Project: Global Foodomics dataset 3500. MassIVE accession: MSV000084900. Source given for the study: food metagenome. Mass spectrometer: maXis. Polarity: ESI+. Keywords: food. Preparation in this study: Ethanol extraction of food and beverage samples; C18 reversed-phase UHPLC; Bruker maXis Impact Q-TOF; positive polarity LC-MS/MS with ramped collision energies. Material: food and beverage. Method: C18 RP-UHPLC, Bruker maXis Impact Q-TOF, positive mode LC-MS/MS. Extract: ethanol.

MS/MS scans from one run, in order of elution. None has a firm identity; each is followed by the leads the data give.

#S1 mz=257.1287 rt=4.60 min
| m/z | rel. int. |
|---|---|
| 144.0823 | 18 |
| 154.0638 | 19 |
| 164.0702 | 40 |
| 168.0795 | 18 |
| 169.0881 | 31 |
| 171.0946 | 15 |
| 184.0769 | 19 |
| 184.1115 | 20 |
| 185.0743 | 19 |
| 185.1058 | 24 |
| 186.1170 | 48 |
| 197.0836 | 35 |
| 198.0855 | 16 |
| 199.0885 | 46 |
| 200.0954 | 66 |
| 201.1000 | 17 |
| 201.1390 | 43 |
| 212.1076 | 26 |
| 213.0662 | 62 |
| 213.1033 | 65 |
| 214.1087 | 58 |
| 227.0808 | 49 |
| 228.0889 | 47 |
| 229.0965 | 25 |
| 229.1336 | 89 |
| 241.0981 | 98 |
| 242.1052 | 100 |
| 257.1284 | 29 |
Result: Ion formula probably C15H17N2O2+.
Fragment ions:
  m/z 257.1284 C15H17N2O2+ precursor
  m/z 242.1052 C14H14N2O2+•
  m/z 241.0981 C14H13N2O2+ loss of CH4
  m/z 229.1336 C14H17N2O+ loss of CO
  m/z 229.0965 C13H13N2O2+ loss of C2H4
  m/z 228.0889 C13H12N2O2+•
  m/z 227.0808 C13H11N2O2+ loss of C2H6
  m/z 213.1033 C13H13N2O+ loss of C2H4O
  m/z 213.0662 C12H9N2O2+ loss of C3H8
  m/z 212.1076 C14H14NO+ loss of CH3NO
  m/z 201.1390 C13H17N2+ loss of C2O2
  m/z 200.0954 C12H12N2O+•
  m/z 197.0836 C13H11NO+•
  m/z 184.1115 C13H14N+ loss of C2H3NO2
  m/z 184.0769 C12H10NO+ loss of C3H7NO
  m/z 169.0881 C12H11N+•
  m/z 164.0702 C9H10NO2+ loss of C6H7N

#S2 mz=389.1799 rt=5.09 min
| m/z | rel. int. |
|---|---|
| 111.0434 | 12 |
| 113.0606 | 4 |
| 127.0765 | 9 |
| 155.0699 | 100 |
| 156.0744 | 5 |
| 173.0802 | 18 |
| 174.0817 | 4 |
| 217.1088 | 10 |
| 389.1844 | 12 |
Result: [M+H]+ of C18H28O9; best candidate, uncertain: 1,4,7,14,17-pentaoxacyclotricosane-8,13,18,23-tetrone, O=C1CCCCC(=O)OCCOC(=O)CCCCC(=O)OCCOCCO1.
Fragment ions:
  m/z 389.1844 C18H29O9+ precursor
  m/z 173.0802 C8H13O4+
  m/z 155.0699 C8H11O3+
  m/z 127.0765 C7H11O2+
  m/z 113.0606 C6H9O2+
  m/z 111.0434 C6H7O2+
Possible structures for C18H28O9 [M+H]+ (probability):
  1,4,7,14,17-pentaoxacyclotricosane-8,13,18,23-tetrone, O=C1CCCCC(=O)OCCOC(=O)CCCCC(=O)OCCOCCO1 0.63
  none of these 0.37

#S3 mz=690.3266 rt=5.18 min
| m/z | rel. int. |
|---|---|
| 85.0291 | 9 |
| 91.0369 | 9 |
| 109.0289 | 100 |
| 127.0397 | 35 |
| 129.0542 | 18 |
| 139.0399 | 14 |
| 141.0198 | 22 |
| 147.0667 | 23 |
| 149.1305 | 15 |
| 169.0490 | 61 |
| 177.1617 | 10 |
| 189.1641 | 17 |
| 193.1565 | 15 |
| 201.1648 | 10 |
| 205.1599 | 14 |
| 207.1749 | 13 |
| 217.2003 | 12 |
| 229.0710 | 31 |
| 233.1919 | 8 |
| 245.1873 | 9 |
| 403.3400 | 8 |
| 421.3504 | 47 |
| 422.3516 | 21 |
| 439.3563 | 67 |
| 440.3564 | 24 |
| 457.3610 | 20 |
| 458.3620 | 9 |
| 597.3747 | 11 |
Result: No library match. No formula scored well. Fragments with one fitting formula: 147.0667 C7H7N4+, 139.0399 C7H7O3+, 127.0397 C6H7O3+, 109.0289 C6H5O2+, 85.0291 C4H5O2+.

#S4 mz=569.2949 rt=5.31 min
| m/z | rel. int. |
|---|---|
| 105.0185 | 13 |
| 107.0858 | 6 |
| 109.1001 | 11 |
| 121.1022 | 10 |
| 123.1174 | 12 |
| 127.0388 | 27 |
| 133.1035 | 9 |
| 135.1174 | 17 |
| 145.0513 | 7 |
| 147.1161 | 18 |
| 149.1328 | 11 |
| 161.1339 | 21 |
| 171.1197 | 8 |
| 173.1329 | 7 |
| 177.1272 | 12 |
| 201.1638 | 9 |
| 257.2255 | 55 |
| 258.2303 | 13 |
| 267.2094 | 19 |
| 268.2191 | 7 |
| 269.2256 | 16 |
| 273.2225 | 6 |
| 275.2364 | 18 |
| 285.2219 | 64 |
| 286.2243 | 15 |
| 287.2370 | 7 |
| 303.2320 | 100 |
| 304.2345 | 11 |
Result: Ion formula probably C29H45O11+.
Fragment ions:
  m/z 303.2320 C20H31O2+
  m/z 287.2370 C20H31O+
  m/z 285.2219 C20H29O+
  m/z 275.2364 C19H31O+
  m/z 273.2225 C19H29O+
  m/z 269.2256 C20H29+
  m/z 201.1638 C15H21+
  m/z 177.1272 C12H17O+
  m/z 173.1329 C13H17+
  m/z 149.1328 C11H17+
  m/z 147.1161 C11H15+
  m/z 135.1174 C10H15+
  m/z 127.0388 C6H7O3+
  m/z 123.1174 C9H15+
  m/z 121.1022 C9H13+
  m/z 107.0858 C8H11+
  m/z 105.0185 C3H5O4+

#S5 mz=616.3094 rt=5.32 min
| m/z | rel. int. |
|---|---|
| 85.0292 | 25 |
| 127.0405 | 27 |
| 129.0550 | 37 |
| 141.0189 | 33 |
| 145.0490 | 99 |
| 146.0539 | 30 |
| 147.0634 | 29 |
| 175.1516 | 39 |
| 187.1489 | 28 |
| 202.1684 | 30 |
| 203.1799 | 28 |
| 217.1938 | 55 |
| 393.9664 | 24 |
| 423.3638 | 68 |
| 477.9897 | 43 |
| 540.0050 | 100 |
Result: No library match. No formula scored well. Fragments with one fitting formula: 141.0189 C6H5O4+, 129.0550 C6H9O3+, 85.0292 C4H5O2+.

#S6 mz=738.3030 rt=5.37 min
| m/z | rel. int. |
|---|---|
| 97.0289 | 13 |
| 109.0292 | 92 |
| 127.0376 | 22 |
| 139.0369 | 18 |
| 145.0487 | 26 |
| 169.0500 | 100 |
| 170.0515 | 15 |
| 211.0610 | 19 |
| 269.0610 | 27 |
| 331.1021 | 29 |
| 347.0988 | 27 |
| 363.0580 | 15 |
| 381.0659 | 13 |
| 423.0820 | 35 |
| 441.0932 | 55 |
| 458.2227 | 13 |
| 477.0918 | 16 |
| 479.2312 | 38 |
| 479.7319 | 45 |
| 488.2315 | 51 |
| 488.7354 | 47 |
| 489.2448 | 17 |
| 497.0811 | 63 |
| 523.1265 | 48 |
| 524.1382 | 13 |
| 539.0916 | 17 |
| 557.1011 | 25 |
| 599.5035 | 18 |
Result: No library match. No formula scored well. Fragments with one fitting formula: 109.0292 C6H5O2+, 97.0289 C5H5O2+.

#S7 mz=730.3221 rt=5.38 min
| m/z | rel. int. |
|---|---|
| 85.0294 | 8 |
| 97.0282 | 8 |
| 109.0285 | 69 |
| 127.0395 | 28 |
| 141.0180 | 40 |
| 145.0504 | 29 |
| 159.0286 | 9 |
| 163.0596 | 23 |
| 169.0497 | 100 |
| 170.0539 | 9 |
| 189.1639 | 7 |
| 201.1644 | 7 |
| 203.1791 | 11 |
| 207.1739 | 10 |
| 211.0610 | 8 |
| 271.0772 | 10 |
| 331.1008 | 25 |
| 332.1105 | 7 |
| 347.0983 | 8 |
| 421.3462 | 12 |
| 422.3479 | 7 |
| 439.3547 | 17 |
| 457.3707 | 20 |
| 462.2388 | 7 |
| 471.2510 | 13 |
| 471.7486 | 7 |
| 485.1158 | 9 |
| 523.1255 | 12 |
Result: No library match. No formula scored well. Fragments with one fitting formula: 127.0395 C6H7O3+, 109.0285 C6H5O2+.

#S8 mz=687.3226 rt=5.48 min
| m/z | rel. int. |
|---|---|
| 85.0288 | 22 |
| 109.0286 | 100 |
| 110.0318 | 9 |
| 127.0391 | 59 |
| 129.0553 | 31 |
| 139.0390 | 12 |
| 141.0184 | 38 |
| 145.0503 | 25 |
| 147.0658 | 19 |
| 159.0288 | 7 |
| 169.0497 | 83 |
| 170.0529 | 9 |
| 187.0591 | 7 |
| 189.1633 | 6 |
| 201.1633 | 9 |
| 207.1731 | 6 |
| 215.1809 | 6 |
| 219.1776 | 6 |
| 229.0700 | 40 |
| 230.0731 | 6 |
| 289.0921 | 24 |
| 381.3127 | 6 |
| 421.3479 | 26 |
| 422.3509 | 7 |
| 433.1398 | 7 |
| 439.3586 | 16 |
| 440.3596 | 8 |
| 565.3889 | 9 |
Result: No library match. No formula scored well. Fragments with one fitting formula: 139.0390 C7H7O3+, 129.0553 C6H9O3+, 127.0391 C6H7O3+, 109.0286 C6H5O2+, 85.0288 C4H5O2+.

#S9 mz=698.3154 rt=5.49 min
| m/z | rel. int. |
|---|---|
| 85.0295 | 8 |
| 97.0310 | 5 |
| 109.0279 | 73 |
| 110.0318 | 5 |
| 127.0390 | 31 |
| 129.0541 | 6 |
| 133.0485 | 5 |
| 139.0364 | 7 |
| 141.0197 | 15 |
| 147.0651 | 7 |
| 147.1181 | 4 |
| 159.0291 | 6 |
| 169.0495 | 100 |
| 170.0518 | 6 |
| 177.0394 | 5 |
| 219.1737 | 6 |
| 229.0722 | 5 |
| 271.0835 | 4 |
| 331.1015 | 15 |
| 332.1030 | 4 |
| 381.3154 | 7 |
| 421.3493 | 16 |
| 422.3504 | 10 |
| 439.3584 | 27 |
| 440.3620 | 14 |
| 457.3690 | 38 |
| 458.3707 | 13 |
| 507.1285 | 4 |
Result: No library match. No formula scored well. Fragments with one fitting formula: 159.0291 C6H7O5+, 127.0390 C6H7O3+.

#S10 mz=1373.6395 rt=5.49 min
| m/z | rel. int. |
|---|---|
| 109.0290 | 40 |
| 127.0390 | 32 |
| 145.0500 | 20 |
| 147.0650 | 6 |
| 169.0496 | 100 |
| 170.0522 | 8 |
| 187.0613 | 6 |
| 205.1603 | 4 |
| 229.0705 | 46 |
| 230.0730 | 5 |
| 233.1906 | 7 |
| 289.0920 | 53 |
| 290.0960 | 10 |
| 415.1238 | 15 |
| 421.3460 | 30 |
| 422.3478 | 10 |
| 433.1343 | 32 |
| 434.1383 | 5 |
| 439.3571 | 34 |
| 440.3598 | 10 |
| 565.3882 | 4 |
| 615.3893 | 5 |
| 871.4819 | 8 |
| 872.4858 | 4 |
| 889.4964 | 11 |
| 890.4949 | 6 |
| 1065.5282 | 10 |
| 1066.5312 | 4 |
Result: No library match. No formula scored well. Fragments with one fitting formula: 127.0390 C6H7O3+, 109.0290 C6H5O2+.

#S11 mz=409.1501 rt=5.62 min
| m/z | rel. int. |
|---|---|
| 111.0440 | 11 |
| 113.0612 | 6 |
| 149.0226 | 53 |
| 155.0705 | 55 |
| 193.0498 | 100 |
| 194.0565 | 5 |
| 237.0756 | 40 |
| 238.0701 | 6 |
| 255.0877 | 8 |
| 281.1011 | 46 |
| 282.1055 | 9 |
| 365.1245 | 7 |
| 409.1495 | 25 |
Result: [M+H]+ of C20H24O9; a weak lead is O=C1CCCCC(=O)OCCOC(=O)c2ccccc2C(=O)OCCOCCO1 or something close to it. Likely class: Carboxylic acids and derivatives.
Fragment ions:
  m/z 409.1495 C20H25O9+ precursor
  m/z 365.1245 C18H21O8+ loss of C2H4O
  m/z 281.1011 C14H17O6+ loss of C6H8O3
  m/z 255.0877 C12H15O6+ loss of C8H10O3
  m/z 237.0756 C12H13O5+ loss of C8H12O4
  m/z 193.0498 C10H9O4+
  m/z 155.0705 C8H11O3+
  m/z 149.0226 C8H5O3+
  m/z 111.0440 C6H7O2+
Possible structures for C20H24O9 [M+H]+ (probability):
  O=C1CCCCC(=O)OCCOC(=O)c2ccccc2C(=O)OCCOCCO1 0.18
  O=C1CCCCC(=O)OCCOC(=O)c2cccc(c2)C(=O)OCCOCCO1 0.11
  none of these 0.71

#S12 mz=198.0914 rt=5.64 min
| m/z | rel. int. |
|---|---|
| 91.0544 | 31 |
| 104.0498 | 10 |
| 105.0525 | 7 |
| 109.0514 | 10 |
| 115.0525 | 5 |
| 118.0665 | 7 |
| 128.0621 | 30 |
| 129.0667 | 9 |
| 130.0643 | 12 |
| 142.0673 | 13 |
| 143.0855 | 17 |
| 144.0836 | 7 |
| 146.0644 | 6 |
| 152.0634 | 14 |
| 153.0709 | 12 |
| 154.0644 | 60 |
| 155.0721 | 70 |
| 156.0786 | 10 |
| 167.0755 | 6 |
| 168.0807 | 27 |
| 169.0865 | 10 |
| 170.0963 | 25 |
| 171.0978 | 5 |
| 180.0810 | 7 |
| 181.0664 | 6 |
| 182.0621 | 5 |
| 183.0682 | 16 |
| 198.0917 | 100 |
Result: Ion formula probably C13H12NO+. The call may need more than this one scan.
Fragment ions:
  m/z 198.0917 C13H12NO+ precursor
  m/z 183.0682 C12H9NO+•
  m/z 180.0810 C13H10N+ loss of H2O
  m/z 170.0963 C12H12N+ loss of CO
  m/z 168.0807 C12H10N+ loss of CH2O
  m/z 154.0644 C11H8N+ loss of C2H4O
  m/z 153.0709 C12H9+ loss of CH3NO
  m/z 143.0855 C11H11+ loss of C2HNO
  m/z 130.0643 C9H8N+ loss of C4H4O
  m/z 128.0621 C10H8+•
  m/z 109.0514 C6H7NO+•
  m/z 104.0498 C7H6N+ loss of C6H6O
  m/z 91.0544 C7H7+ loss of C6H5NO

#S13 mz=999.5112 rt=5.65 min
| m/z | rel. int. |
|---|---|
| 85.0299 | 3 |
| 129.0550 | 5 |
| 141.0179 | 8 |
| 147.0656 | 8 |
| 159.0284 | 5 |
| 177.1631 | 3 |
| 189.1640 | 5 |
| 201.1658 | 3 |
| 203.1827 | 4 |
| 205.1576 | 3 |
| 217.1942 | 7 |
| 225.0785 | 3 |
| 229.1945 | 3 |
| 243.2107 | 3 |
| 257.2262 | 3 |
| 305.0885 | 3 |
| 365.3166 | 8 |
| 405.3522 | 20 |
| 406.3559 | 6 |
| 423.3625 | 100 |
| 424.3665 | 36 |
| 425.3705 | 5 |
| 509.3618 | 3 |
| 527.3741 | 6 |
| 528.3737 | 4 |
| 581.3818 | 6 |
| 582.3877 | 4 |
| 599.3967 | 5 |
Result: Likely formula C50H78O20 ([M+H]+, ion C50H79O20+). Likely class: Prenol lipids.
Fragment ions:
  m/z 599.3967 C36H55O7+
  m/z 581.3818 C36H53O6+
  m/z 423.3625 C30H47O+
  m/z 405.3522 C30H45+
  m/z 189.1640 C14H21+
  m/z 159.0284 C6H7O5+
  m/z 147.0656 C6H11O4+
  m/z 141.0179 C6H5O4+
  m/z 129.0550 C6H9O3+

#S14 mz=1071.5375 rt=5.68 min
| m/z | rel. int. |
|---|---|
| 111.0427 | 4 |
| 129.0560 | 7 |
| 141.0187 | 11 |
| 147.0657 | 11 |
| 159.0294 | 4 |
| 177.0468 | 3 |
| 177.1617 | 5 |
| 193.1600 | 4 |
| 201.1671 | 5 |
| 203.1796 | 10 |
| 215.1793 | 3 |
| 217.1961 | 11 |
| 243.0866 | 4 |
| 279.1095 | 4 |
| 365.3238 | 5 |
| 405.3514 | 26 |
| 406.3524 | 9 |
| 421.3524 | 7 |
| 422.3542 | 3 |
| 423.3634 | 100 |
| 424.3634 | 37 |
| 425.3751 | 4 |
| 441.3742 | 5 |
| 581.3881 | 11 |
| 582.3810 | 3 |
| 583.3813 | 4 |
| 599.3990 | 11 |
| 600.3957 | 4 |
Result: Likely formula C53H82O22 ([M+H]+, ion C53H83O22+).
Fragment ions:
  m/z 599.3990 C29H59O12+
  m/z 441.3742 C30H49O2+
  m/z 423.3634 C30H47O+
  m/z 421.3524 C23H49O6+
  m/z 405.3514 C30H45+
  m/z 217.1961 C16H25+
  m/z 203.1796 C15H23+
  m/z 147.0657 C6H11O4+
  m/z 141.0187 C6H5O4+

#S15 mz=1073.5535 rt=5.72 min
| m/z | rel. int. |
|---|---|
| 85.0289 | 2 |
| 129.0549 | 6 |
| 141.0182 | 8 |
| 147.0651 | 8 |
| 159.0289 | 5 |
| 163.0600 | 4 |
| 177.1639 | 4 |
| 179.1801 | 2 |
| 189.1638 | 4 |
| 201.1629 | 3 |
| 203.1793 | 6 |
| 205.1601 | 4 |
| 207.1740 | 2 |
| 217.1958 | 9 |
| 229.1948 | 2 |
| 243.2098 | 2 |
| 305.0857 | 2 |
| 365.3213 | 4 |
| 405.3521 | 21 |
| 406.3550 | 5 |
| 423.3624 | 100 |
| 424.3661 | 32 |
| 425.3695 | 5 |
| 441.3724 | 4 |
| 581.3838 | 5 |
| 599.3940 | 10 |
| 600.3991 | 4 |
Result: Likely formula C53H84O22 ([M+H]+, ion C53H85O22+).
Fragment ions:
  m/z 599.3940 C36H55O7+
  m/z 441.3724 C30H49O2+
  m/z 423.3624 C30H47O+
  m/z 405.3521 C30H45+
  m/z 365.3213 C27H41+
  m/z 217.1958 C16H25+
  m/z 203.1793 C15H23+
  m/z 189.1638 C14H21+
  m/z 163.0600 C6H11O5+
  m/z 159.0289 C6H7O5+
  m/z 147.0651 C6H11O4+
  m/z 141.0182 C6H5O4+
  m/z 129.0549 C6H9O3+

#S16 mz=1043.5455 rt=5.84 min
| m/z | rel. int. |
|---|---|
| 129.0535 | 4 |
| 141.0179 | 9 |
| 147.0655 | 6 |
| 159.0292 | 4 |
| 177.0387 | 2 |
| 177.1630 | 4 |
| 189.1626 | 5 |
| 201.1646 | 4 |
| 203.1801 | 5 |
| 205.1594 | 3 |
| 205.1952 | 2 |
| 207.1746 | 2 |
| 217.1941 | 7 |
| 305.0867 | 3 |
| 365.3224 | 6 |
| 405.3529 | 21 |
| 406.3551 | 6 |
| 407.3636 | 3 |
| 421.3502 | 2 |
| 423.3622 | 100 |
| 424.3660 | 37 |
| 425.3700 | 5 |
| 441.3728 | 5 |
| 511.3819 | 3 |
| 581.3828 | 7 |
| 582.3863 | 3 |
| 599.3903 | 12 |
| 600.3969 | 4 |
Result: Likely formula C52H82O21 ([M+H]+, ion C52H83O21+).
Fragment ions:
  m/z 581.3828 C36H53O6+
  m/z 441.3728 C30H49O2+
  m/z 423.3622 C30H47O+
  m/z 405.3529 C30H45+
  m/z 365.3224 C27H41+
  m/z 203.1801 C15H23+
  m/z 147.0655 C6H11O4+
  m/z 141.0179 C6H5O4+

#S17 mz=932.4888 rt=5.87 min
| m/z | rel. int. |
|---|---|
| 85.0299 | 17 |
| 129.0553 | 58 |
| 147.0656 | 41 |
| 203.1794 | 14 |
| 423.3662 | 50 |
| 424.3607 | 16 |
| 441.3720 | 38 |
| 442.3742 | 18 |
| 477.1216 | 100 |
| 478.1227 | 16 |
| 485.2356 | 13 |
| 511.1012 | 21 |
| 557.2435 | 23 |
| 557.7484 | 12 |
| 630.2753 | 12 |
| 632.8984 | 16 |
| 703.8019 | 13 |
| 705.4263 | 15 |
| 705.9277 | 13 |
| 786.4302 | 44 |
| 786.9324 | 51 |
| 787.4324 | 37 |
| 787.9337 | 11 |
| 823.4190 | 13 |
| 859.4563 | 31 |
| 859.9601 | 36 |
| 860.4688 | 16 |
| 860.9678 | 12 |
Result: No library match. No formula scored well. Losses from the precursor: C6H10O4 to 786.4302. Fragments with one fitting formula: 129.0553 C6H9O3+.

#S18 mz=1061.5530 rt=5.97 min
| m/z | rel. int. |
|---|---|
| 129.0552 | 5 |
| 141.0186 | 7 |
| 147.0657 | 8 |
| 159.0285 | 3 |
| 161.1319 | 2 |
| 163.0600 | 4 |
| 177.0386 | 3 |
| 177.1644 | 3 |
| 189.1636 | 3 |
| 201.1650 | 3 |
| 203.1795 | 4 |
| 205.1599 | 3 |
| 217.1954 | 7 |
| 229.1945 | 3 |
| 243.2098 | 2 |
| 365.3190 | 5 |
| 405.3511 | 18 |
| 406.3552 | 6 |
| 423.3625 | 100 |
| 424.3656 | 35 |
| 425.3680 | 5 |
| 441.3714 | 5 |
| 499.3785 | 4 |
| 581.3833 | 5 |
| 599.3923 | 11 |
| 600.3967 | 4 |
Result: Likely formula C52H84O22 ([M+H]+, ion C52H85O22+).
Fragment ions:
  m/z 599.3923 C36H55O7+
  m/z 441.3714 C30H49O2+
  m/z 423.3625 C30H47O+
  m/z 405.3511 C30H45+
  m/z 365.3190 C27H41+
  m/z 217.1954 C16H25+
  m/z 203.1795 C15H23+
  m/z 163.0600 C6H11O5+
  m/z 147.0657 C6H11O4+
  m/z 141.0186 C6H5O4+
  m/z 129.0552 C6H9O3+

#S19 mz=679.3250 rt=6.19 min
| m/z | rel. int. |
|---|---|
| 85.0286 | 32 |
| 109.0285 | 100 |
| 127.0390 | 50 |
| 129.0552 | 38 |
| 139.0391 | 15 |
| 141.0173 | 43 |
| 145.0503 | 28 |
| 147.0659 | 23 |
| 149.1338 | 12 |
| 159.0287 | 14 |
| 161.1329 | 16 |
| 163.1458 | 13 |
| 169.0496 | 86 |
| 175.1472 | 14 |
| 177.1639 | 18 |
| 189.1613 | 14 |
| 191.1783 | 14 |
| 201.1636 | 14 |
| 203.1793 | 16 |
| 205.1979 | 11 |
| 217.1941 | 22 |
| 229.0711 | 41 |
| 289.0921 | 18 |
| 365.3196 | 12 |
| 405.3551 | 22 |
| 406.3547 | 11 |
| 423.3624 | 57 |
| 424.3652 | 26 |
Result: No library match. No formula scored well. Fragments with one fitting formula: 161.1329 C12H17+, 139.0391 C7H7O3+, 129.0552 C6H9O3+, 127.0390 C6H7O3+, 109.0285 C6H5O2+, 85.0286 C4H5O2+.
